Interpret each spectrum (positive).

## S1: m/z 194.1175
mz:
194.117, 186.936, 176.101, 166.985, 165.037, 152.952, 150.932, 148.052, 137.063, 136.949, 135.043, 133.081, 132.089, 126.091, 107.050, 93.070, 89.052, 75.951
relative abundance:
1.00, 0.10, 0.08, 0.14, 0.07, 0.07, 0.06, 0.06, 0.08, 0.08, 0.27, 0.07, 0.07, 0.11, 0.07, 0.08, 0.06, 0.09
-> Ion C11H16NO2+, likely [M+H]+ of C11H15NO2; structure open. Eluted at 0.6 min.

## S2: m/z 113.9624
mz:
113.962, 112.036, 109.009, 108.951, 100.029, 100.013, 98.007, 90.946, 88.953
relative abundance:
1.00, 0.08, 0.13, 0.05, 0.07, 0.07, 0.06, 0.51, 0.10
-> Probably not a sample metabolite as such: iron adduct ion, FeC2H4NO+. A better scan would help confirm this. Eluted at 0.7 min.

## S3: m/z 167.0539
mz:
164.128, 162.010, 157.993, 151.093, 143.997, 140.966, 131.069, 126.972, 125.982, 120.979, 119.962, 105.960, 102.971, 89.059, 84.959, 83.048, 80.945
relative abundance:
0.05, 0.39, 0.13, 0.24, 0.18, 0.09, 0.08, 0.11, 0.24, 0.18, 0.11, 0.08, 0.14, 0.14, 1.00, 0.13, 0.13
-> Not annotated. Eluted at 0.7 min.

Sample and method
Mass spectrometer: maXis
Run type: blank
Project: AMG 500 09202016
Tags: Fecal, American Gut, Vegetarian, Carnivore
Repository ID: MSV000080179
